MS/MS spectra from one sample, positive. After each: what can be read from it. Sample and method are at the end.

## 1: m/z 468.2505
129.1398:4[C7H17N2+] 145.0295:16[C9H5O2+] 147.0438:33[C9H7O2+] 148.0415:3 149.0601:5[C9H9O2+] 177.0548:100[C10H9O3+] 178.0608:7 204.0788:3 204.1021:21[C12H14NO2+] 218.1201:6 219.1230:4[C10H19O5+] 234.1120:59[C13H16NO3+] 235.1153:9 275.1740:6 292.2028:22[C16H26N3O2+] 293.2067:8 305.1848:4 322.2114:11 450.2337:5 451.2192:3 465.2763:4 468.2505:42[precursor]
Call: Tentatively COc1cc(C=CC(=O)NCCCCNCCCNC(=O)C=Cc2ccc(O)cc2)ccc1O or a related isomer (C26H33N3O5, [M+H]+). Estimated probability 0.52. Retention 3.9 min.
Possible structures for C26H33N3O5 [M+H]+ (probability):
- COc1cc(C=CC(=O)NCCCCNCCCNC(=O)C=Cc2ccc(O)cc2)ccc1O 0.04
- COc1cc(C=CC(=O)NCCCN(CCCCN)C(=O)C=Cc2ccc(O)cc2)ccc1O 0.04
- COc1cc(C=CC(=O)NCCCNCCCCNC(=O)C=Cc2ccc(O)cc2)ccc1O 0.03
- COc1cc(C=CC(=O)N(CCCCN)CCCNC(=O)C=Cc2ccc(O)cc2)ccc1O 0.03
- something else 0.86

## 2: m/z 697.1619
109.0310:3 159.0304:4 177.0534:15 231.0487:3 317.0667:100[C16H13O7+] 318.0691:30 663.1228:3
Call: Tentative composition C30H33O19+. Estimated probability 0.78. Retention 4.0 min.

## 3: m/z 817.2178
145.0294:13[C9H5O2+] 177.0060:4 177.0549:100[C10H9O3+] 178.0600:13 317.0673:29 318.0701:4 321.0941:11 339.1057:8
Call: Tentatively COc1cc(C=CC(=O)OCC2OC(OC3C(Oc4c(-c5ccc(O)c(OC)c5)oc5cc(O)cc(O)c5c4=O)OC(CO)C(O)C3O)C(O)C(O)C2O)ccc1O or a related isomer (C38H40O20, [M+H]+). Class: Flavonoids. Estimated probability 0.53. Retention 4.4 min.
Possible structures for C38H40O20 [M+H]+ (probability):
- COc1cc(C=CC(=O)OCC2OC(OC3C(Oc4c(-c5ccc(O)c(OC)c5)oc5cc(O)cc(O)c5c4=O)OC(CO)C(O)C3O)C(O)C(O)C2O)ccc1O 0.17
- COc1cc(C=CC(=O)OCC2OC(Oc3c(-c4ccc(O)c(OC)c4)oc4cc(O)cc(O)c4c3=O)C(OC3OC(CO)C(O)C(O)C3O)C(O)C2O)ccc1O (in silico) 0.03
- COc1cc(C=CC(=O)OCC2OC(Oc3c(-c4ccc(O)c(OC)c4)oc4cc(OC5OC(CO)C(O)C(O)C5O)cc(O)c4c3=O)C(O)C(O)C2O)ccc1O (in silico) 0.03
- something else 0.77

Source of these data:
Source given for the study: food metagenome
Mass spectrometer: maXis
Method: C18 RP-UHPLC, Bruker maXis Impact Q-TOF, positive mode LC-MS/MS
Extract: ethanol
Material: food and beverage
Dataset: Global Foodomics dataset 3500
Tags: food
Repository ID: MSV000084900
